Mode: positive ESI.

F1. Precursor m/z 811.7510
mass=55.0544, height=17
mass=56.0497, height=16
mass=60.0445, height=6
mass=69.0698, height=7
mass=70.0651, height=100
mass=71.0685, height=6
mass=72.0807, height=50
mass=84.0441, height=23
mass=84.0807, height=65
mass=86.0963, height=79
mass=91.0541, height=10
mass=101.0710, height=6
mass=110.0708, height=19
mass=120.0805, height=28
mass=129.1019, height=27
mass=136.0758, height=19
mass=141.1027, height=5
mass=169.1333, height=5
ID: Low-mass fragments fit 169.1333 C9H17N2O+, 141.1027 C7H13N2O+, 136.0758 C8H10NO+, 129.1019 C6H13N2O+, 120.0805 C8H10N+, 110.0708 C5H8N3+, 101.0710 C4H9N2O+, 91.0541 C7H7+, 86.0963 C5H12N+, 84.0807 C5H10N+, 84.0441 C4H6NO+, 72.0807 C4H10N+, 70.0651 C4H8N+, 69.0698 C5H9+, 60.0445 C2H6NO+, 56.0497 C3H6N+, 55.0544 C4H7+. Possible markers: 136.0758 (tyrosine immonium), 120.0805 (phenylalanine immonium), 110.0708 (histidine immonium). No confident formula. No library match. Retention time: 294 s.

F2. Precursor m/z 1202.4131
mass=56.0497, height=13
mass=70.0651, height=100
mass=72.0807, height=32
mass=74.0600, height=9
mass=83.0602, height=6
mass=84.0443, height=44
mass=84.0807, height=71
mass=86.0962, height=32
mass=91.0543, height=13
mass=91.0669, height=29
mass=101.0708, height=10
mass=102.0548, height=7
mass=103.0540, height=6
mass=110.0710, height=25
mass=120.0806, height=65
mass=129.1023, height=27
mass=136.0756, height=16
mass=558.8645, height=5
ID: Low-mass fragments fit 136.0756 C8H10NO+, 129.1023 C6H13N2O+, 120.0806 C8H10N+, 110.0710 C5H8N3+, 103.0540 C8H7+, 102.0548 C4H8NO2+, 101.0708 C4H9N2O+, 91.0543 C7H7+, 86.0962 C5H12N+, 84.0807 C5H10N+, 84.0443 C4H6NO+, 83.0602 C4H7N2+, 74.0600 C3H8NO+, 72.0807 C4H10N+, 70.0651 C4H8N+, 56.0497 C3H6N+. Possible markers: 136.0756 (tyrosine immonium), 120.0806 (phenylalanine immonium), 110.0710 (histidine immonium). No confident formula. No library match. Retention time: 297 s.

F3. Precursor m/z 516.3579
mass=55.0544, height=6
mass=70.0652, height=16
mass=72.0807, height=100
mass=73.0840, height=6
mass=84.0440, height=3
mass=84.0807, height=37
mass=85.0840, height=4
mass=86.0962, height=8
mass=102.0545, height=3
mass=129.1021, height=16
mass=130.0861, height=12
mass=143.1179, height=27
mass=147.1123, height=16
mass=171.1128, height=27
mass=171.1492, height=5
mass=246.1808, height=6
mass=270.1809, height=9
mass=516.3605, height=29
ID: Ion C24H47N6O6+, likely [M+H]+ of C24H46N6O6; structure open. Likely class: Polypeptides. What was isolated is the M+1 isotope of that ion. (p = 0.93). Retention time: 183 s.

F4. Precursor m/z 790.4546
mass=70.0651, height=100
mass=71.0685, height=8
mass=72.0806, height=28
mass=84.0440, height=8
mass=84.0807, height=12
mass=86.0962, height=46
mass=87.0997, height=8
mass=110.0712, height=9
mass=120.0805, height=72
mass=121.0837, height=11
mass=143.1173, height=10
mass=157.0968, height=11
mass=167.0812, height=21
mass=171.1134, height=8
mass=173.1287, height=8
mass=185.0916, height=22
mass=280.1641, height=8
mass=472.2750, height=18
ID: Ion C38H61N8O10+, likely [M+H]+ of C38H60N8O10; structure open. Likely class: Polypeptides. What was isolated is the M+1 isotope of that ion. (p = 0.83). Retention time: 278 s.

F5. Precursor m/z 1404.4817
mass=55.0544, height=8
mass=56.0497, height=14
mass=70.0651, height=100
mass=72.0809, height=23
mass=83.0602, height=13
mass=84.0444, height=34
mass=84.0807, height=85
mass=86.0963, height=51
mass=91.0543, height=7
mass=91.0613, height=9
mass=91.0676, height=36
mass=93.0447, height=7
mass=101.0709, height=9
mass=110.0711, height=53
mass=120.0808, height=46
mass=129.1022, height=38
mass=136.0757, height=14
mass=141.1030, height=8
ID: Low-mass fragments fit 136.0757 C8H10NO+, 129.1022 C6H13N2O+, 120.0808 C8H10N+, 110.0711 C5H8N3+, 101.0709 C4H9N2O+, 93.0447 C5H5N2+, 91.0543 C7H7+, 86.0963 C5H12N+, 84.0807 C5H10N+, 84.0444 C4H6NO+, 83.0602 C4H7N2+, 72.0809 C4H10N+, 70.0651 C4H8N+, 56.0497 C3H6N+, 55.0544 C4H7+. Possible markers: 120.0808 (phenylalanine immonium), 110.0711 (histidine immonium), 86.0963 (leucine or isoleucine immonium). No confident formula. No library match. Retention time: 294 s.

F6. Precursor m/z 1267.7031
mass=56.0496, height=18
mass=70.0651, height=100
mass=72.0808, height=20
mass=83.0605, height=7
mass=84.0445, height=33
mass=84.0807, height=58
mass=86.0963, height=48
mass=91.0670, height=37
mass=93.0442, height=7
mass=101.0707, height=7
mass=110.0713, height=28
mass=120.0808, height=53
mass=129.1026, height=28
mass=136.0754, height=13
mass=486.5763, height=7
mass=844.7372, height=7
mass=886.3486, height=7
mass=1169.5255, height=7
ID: Low-mass fragments fit 136.0754 C8H10NO+, 129.1026 C6H13N2O+, 120.0808 C8H10N+, 110.0713 C5H8N3+, 101.0707 C4H9N2O+, 93.0442 C5H5N2+, 86.0963 C5H12N+, 84.0807 C5H10N+, 84.0445 C4H6NO+, 83.0605 C4H7N2+, 72.0808 C4H10N+, 70.0651 C4H8N+, 56.0496 C3H6N+. Possible markers: 120.0808 (phenylalanine immonium), 110.0713 (histidine immonium), 86.0963 (leucine or isoleucine immonium). No confident formula. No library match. Retention time: 296 s.

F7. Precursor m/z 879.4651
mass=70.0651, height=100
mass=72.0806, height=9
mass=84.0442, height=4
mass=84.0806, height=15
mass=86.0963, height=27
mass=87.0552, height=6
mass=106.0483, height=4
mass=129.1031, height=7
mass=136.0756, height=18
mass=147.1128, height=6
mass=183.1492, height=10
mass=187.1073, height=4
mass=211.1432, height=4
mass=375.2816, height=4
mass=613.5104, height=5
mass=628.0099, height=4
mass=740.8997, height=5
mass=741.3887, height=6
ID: Low-mass fragments fit 147.1128 C6H15N2O2+, 136.0756 C8H10NO+, 87.0552 C3H7N2O+, 86.0963 C5H12N+, 84.0806 C5H10N+, 72.0806 C4H10N+, 70.0651 C4H8N+. Possible markers: 136.0756 (tyrosine immonium), 86.0963 (leucine or isoleucine immonium), 84.0806 (lysine or pipecolate immonium). No confident formula. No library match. Retention time: 249 s.

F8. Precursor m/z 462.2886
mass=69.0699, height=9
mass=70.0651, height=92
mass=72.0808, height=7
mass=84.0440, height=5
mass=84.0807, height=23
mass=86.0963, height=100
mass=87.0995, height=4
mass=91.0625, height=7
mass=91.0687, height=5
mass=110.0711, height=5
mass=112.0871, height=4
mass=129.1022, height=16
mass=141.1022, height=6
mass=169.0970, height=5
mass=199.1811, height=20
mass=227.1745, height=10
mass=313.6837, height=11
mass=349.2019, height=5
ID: Low-mass fragments fit 169.0970 C8H13N2O2+, 141.1022 C7H13N2O+, 129.1022 C6H13N2O+, 110.0711 C5H8N3+, 86.0963 C5H12N+, 84.0807 C5H10N+, 84.0440 C4H6NO+, 72.0808 C4H10N+, 70.0651 C4H8N+, 69.0699 C5H9+. Possible markers: 86.0963 (leucine or isoleucine immonium), 84.0807 (lysine or pipecolate immonium), 70.0651 (proline immonium). No confident formula. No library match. Retention time: 196 s.

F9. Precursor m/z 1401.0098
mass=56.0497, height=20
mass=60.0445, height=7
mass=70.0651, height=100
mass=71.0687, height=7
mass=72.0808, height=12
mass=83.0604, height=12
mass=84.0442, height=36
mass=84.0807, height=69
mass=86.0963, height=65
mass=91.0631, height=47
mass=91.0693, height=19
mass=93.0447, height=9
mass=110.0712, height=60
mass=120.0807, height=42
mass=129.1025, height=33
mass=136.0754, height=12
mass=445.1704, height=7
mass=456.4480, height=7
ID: Low-mass fragments fit 136.0754 C8H10NO+, 129.1025 C6H13N2O+, 120.0807 C8H10N+, 110.0712 C5H8N3+, 93.0447 C5H5N2+, 86.0963 C5H12N+, 84.0807 C5H10N+, 84.0442 C4H6NO+, 83.0604 C4H7N2+, 72.0808 C4H10N+, 70.0651 C4H8N+, 60.0445 C2H6NO+, 56.0497 C3H6N+. Possible markers: 120.0807 (phenylalanine immonium), 110.0712 (histidine immonium), 86.0963 (leucine or isoleucine immonium). No confident formula. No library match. Retention time: 283 s.

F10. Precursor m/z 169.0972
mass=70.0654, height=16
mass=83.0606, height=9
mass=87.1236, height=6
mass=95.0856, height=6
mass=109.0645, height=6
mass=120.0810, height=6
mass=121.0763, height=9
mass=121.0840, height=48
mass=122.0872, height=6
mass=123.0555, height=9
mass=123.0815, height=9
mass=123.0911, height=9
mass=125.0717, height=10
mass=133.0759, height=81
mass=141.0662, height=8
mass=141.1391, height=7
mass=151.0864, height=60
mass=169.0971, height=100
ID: Ion C8H13N2O2+, likely [M+H]+ of C8H12N2O2; structure open. (p = 0.71). Retention time: 84 s.
Assigned peaks: 70.0654 = C4H8N+; 83.0606 = C4H7N2+; 95.0856 = C7H11+; 109.0645 = C7H9O+; 121.0763 = C7H9N2+; 123.0555 = C6H7N2O+; 123.0911 = C7H11N2+; 125.0717 = C6H9N2O+; 133.0759 = C8H9N2+; 141.0662 = C6H9N2O2+; 151.0864 = C8H11N2O+; 169.0971 = C8H13N2O2+ (precursor)
Chance of each structure for C8H12N2O2 [M+H]+: 2-[5-(2-hydroxyethyl)pyrazin-2-yl]ethanol, OCCc1cnc(CCO)cn1: 0.44; 2-[3-(2-hydroxyethyl)pyrazin-2-yl]ethanol, OCCc1nccnc1CCO: 0.04; other: 0.52

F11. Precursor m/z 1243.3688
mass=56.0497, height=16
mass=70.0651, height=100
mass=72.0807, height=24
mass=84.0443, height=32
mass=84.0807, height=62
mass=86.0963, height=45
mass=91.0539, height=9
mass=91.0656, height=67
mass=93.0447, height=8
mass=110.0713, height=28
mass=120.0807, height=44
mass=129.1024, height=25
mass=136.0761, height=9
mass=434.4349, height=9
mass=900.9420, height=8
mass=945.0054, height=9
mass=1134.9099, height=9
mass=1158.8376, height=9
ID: Low-mass fragments fit 136.0761 C8H10NO+, 129.1024 C6H13N2O+, 120.0807 C8H10N+, 110.0713 C5H8N3+, 93.0447 C5H5N2+, 91.0539 C7H7+, 86.0963 C5H12N+, 84.0807 C5H10N+, 84.0443 C4H6NO+, 72.0807 C4H10N+, 70.0651 C4H8N+, 56.0497 C3H6N+. Possible markers: 120.0807 (phenylalanine immonium), 110.0713 (histidine immonium), 86.0963 (leucine or isoleucine immonium). No confident formula. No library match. Retention time: 292 s.

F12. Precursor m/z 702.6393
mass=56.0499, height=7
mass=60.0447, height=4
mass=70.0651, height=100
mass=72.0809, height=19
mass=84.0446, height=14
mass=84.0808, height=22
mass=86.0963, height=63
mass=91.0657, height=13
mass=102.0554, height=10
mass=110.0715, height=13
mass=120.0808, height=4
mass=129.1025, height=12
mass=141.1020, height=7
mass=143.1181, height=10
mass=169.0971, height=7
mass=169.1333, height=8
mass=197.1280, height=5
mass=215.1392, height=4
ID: Low-mass fragments fit 102.0554 C4H8NO2+, 86.0963 C5H12N+, 84.0808 C5H10N+, 84.0446 C4H6NO+, 72.0809 C4H10N+, 70.0651 C4H8N+, 56.0499 C3H6N+. Possible markers: 86.0963 (leucine or isoleucine immonium), 84.0808 (lysine or pipecolate immonium), 70.0651 (proline immonium). Candidate ion formulas, none certain: C45H84NO4+, score 0.77. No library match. Retention time: 240 s.

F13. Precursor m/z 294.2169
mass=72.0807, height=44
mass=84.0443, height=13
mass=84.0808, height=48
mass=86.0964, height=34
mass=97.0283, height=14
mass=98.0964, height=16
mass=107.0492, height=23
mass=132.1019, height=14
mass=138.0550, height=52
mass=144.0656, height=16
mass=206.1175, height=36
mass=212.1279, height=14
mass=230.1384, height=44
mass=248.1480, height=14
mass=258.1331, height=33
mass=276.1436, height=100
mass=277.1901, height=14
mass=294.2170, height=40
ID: Ion C16H28N3O2+, likely [M+H]+ of C16H27N3O2; structure open. (p = 0.89). Retention time: 63 s.
Assigned peaks: 72.0807 = C4H10N+; 84.0443 = C4H6NO+; 84.0808 = C5H10N+; 86.0964 = C5H12N+; 97.0283 = C5H5O2+; 98.0964 = C6H12N+; 107.0492 = C7H7O+; 132.1019 = C6H14NO2+; 138.0550 = C7H8NO2+; 206.1175 = C12H16NO2+; 277.1901 = C16H25N2O2+; 294.2170 = C16H28N3O2+ (precursor)
Chance of each structure for C16H27N3O2 [M+H]+: NCCCCNCCCNC(=O)CCc1ccc(O)cc1 (in silico): 0.17; NCCCNCCCCNC(=O)CCc1ccc(O)cc1 (in silico): 0.05; other: 0.78

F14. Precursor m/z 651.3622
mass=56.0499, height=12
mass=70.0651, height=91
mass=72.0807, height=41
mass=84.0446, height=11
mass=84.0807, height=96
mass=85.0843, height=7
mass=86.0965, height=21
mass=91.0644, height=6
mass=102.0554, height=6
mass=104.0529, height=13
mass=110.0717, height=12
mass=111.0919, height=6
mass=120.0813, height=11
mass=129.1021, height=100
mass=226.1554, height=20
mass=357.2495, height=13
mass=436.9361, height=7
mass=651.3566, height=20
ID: Low-mass fragments fit 129.1021 C6H13N2O+, 120.0813 C8H10N+, 111.0919 C6H11N2+, 102.0554 C4H8NO2+, 86.0965 C5H12N+, 84.0807 C5H10N+, 84.0446 C4H6NO+, 72.0807 C4H10N+, 70.0651 C4H8N+, 56.0499 C3H6N+. Possible markers: 86.0965 (leucine or isoleucine immonium), 84.0807 (lysine or pipecolate immonium), 70.0651 (proline immonium). No confident formula. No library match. Retention time: 244 s.

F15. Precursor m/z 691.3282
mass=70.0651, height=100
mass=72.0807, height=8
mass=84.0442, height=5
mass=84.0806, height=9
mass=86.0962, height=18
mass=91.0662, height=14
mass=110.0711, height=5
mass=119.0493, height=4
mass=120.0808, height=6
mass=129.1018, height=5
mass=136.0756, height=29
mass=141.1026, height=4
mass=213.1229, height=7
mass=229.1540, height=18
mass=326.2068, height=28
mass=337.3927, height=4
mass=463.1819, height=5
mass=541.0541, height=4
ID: Ion C32H47N6O11+, likely [M+H]+ of C32H46N6O11; structure open. Likely class: Polypeptides. (p = 0.88). Retention time: 247 s.
Assigned peaks: 70.0651 = C4H8N+; 72.0807 = C4H10N+; 84.0442 = C4H6NO+; 84.0806 = C5H10N+; 86.0962 = C5H12N+; 110.0711 = C5H8N3+; 120.0808 = C8H10N+; 129.1018 = C6H13N2O+; 136.0756 = C8H10NO+; 141.1026 = C7H13N2O+; 213.1229 = C10H17N2O3+; 229.1540 = C11H21N2O3+; 326.2068 = C16H28N3O4+; 463.1819 = C21H27N4O8+

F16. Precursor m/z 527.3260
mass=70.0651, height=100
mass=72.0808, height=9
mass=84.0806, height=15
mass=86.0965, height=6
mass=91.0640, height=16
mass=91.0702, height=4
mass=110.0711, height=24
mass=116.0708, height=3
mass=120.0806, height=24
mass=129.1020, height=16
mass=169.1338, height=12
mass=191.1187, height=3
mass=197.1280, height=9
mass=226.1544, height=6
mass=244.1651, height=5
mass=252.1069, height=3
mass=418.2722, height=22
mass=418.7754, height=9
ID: Low-mass fragments fit 169.1338 C9H17N2O+, 129.1020 C6H13N2O+, 120.0806 C8H10N+, 110.0711 C5H8N3+, 86.0965 C5H12N+, 84.0806 C5H10N+, 72.0808 C4H10N+, 70.0651 C4H8N+. Possible markers: 120.0806 (phenylalanine immonium), 110.0711 (histidine immonium), 70.0651 (proline immonium). Candidate ion formulas, none certain: C26H47N4O5S+, score 0.14. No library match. Retention time: 217 s.

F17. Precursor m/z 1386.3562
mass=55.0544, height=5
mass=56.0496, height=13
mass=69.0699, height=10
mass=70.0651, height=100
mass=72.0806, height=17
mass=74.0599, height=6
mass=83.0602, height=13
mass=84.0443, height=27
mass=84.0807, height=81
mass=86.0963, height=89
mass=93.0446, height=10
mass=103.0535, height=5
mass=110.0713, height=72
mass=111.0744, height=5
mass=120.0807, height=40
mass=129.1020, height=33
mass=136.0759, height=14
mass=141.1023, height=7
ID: Low-mass fragments fit 141.1023 C7H13N2O+, 136.0759 C8H10NO+, 129.1020 C6H13N2O+, 120.0807 C8H10N+, 110.0713 C5H8N3+, 93.0446 C5H5N2+, 86.0963 C5H12N+, 84.0807 C5H10N+, 84.0443 C4H6NO+, 83.0602 C4H7N2+, 74.0599 C3H8NO+, 72.0806 C4H10N+, 70.0651 C4H8N+, 69.0699 C5H9+, 56.0496 C3H6N+, 55.0544 C4H7+. Possible markers: 120.0807 (phenylalanine immonium), 110.0713 (histidine immonium), 86.0963 (leucine or isoleucine immonium). No confident formula. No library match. Retention time: 283 s.

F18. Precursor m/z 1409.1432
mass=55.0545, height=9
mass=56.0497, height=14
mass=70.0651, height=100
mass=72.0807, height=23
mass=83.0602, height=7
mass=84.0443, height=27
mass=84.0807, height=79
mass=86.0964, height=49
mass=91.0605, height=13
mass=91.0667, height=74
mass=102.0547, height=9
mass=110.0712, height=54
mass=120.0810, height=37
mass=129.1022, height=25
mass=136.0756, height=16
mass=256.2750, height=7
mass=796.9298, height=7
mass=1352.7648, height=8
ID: Low-mass fragments fit 136.0756 C8H10NO+, 129.1022 C6H13N2O+, 120.0810 C8H10N+, 110.0712 C5H8N3+, 102.0547 C4H8NO2+, 86.0964 C5H12N+, 84.0807 C5H10N+, 84.0443 C4H6NO+, 83.0602 C4H7N2+, 72.0807 C4H10N+, 70.0651 C4H8N+, 56.0497 C3H6N+, 55.0545 C4H7+. Possible markers: 136.0756 (tyrosine immonium), 120.0810 (phenylalanine immonium), 110.0712 (histidine immonium). No confident formula. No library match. Retention time: 295 s.

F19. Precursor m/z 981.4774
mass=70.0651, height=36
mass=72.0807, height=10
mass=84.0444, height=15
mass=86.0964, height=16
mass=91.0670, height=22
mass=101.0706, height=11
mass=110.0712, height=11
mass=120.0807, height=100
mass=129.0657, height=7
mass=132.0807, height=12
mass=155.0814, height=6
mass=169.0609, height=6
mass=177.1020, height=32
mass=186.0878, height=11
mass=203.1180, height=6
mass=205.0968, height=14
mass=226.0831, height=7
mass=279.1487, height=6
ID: Low-mass fragments fit 169.0609 C7H9N2O3+, 155.0814 C7H11N2O2+, 132.0807 C9H10N+, 129.0657 C5H9N2O2+, 120.0807 C8H10N+, 110.0712 C5H8N3+, 101.0706 C4H9N2O+, 86.0964 C5H12N+, 84.0444 C4H6NO+, 72.0807 C4H10N+, 70.0651 C4H8N+. Possible markers: 120.0807 (phenylalanine immonium), 86.0964 (leucine or isoleucine immonium), 84.0444 (glutamate or glutamine fragment). No confident formula. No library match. Retention time: 270 s.

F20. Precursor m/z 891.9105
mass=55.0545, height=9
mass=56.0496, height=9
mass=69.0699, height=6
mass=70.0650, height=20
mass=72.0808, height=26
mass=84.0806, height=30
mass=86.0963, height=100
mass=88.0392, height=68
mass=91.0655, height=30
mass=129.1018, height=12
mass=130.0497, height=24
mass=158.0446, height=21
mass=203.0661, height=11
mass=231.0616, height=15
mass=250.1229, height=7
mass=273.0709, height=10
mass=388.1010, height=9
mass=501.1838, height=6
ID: Low-mass fragments fit 158.0446 C6H8NO4+, 130.0497 C5H8NO3+, 129.1018 C6H13N2O+, 88.0392 C3H6NO2+, 86.0963 C5H12N+, 84.0806 C5H10N+, 72.0808 C4H10N+, 70.0650 C4H8N+, 69.0699 C5H9+, 56.0496 C3H6N+, 55.0545 C4H7+. Possible markers: 86.0963 (leucine or isoleucine immonium), 84.0806 (lysine or pipecolate immonium), 70.0650 (proline immonium). No confident formula. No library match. Retention time: 279 s.

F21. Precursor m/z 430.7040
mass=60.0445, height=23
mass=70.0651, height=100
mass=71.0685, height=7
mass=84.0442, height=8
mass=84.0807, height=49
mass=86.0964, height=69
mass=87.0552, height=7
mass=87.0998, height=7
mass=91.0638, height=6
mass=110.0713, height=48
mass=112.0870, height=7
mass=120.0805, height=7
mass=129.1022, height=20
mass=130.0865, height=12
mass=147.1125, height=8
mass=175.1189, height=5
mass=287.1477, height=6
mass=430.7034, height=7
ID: Low-mass fragments fit 147.1125 C6H15N2O2+, 130.0865 C6H12NO2+, 129.1022 C6H13N2O+, 120.0805 C8H10N+, 112.0870 C5H10N3+, 110.0713 C5H8N3+, 87.0552 C3H7N2O+, 86.0964 C5H12N+, 84.0807 C5H10N+, 84.0442 C4H6NO+, 70.0651 C4H8N+, 60.0445 C2H6NO+. Possible markers: 110.0713 (histidine immonium), 86.0964 (leucine or isoleucine immonium), 84.0807 (lysine or pipecolate immonium). No confident formula. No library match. Retention time: 186 s.

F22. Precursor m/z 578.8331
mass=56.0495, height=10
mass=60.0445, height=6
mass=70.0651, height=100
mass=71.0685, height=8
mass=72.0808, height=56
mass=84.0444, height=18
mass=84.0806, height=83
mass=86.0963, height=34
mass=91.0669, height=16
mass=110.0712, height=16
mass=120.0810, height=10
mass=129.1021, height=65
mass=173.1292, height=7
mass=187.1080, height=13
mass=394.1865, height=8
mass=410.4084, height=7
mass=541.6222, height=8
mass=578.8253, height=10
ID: Low-mass fragments fit 129.1021 C6H13N2O+, 120.0810 C8H10N+, 110.0712 C5H8N3+, 86.0963 C5H12N+, 84.0806 C5H10N+, 84.0444 C4H6NO+, 72.0808 C4H10N+, 70.0651 C4H8N+, 60.0445 C2H6NO+, 56.0495 C3H6N+. Possible markers: 110.0712 (histidine immonium), 86.0963 (leucine or isoleucine immonium), 84.0806 (lysine or pipecolate immonium). No confident formula. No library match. Retention time: 220 s.

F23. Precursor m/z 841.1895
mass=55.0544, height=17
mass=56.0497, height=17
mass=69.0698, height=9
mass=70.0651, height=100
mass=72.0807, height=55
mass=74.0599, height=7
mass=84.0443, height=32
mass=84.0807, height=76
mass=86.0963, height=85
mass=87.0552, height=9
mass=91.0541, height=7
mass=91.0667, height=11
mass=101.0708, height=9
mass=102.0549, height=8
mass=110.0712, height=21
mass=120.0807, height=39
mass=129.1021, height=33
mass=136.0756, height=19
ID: Low-mass fragments fit 136.0756 C8H10NO+, 129.1021 C6H13N2O+, 120.0807 C8H10N+, 110.0712 C5H8N3+, 102.0549 C4H8NO2+, 101.0708 C4H9N2O+, 91.0541 C7H7+, 87.0552 C3H7N2O+, 86.0963 C5H12N+, 84.0807 C5H10N+, 84.0443 C4H6NO+, 74.0599 C3H8NO+, 72.0807 C4H10N+, 70.0651 C4H8N+, 69.0698 C5H9+, 56.0497 C3H6N+, 55.0544 C4H7+. Possible markers: 136.0756 (tyrosine immonium), 120.0807 (phenylalanine immonium), 110.0712 (histidine immonium). No confident formula. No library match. Retention time: 296 s.

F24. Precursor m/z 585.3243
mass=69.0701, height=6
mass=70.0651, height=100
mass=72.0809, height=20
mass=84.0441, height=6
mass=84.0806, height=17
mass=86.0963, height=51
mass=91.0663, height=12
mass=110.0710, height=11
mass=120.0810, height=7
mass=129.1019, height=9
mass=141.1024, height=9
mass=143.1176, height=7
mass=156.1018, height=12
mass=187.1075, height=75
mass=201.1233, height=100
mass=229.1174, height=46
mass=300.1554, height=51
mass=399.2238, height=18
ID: Best ion formula, uncertain: C26H45N6O9+. Likely class: Polypeptides. (p = 0.75). Retention time: 237 s.
Assigned peaks: 69.0701 = C5H9+; 70.0651 = C4H8N+; 72.0809 = C4H10N+; 84.0441 = C4H6NO+; 84.0806 = C5H10N+; 86.0963 = C5H12N+; 110.0710 = C5H8N3+; 120.0810 = C8H10N+; 129.1019 = C6H13N2O+; 141.1024 = C7H13N2O+; 143.1176 = C7H15N2O+; 156.1018 = C8H14NO2+; 187.1075 = C8H15N2O3+; 201.1233 = C9H17N2O3+; 229.1174 = C10H17N2O4+; 300.1554 = C13H22N3O5+; 399.2238 = C18H31N4O6+
Chance of each structure for C26H44N6O9 [M+H]+: CCC(C)C(NC(=O)C(N)CC(=O)O)C(=O)NC(C)C(=O)NC(C(=O)N1CCCC1C(=O)NC(C)C(=O)O)C(C)C (in silico): 0.11; other: 0.89

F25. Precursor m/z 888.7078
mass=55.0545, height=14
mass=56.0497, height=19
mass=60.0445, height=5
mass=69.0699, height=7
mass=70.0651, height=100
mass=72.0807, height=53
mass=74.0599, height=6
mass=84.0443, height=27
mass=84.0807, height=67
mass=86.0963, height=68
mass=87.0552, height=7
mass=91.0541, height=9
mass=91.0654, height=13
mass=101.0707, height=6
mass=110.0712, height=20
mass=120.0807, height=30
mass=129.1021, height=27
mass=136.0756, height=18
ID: Low-mass fragments fit 136.0756 C8H10NO+, 129.1021 C6H13N2O+, 120.0807 C8H10N+, 110.0712 C5H8N3+, 101.0707 C4H9N2O+, 91.0541 C7H7+, 87.0552 C3H7N2O+, 86.0963 C5H12N+, 84.0807 C5H10N+, 84.0443 C4H6NO+, 74.0599 C3H8NO+, 72.0807 C4H10N+, 70.0651 C4H8N+, 69.0699 C5H9+, 60.0445 C2H6NO+, 56.0497 C3H6N+, 55.0545 C4H7+. Possible markers: 136.0756 (tyrosine immonium), 120.0807 (phenylalanine immonium), 110.0712 (histidine immonium). No confident formula. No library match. Retention time: 296 s.

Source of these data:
Source: Mus musculus
Instrument: Q Exactive
Study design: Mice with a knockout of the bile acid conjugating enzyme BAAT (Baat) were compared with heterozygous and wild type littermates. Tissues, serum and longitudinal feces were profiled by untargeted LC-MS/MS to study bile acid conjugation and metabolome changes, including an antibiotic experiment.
Run details: extract: 70% methanol; material: cecum; genotype: wild type
Project: BAAT knockout mouse metabolome
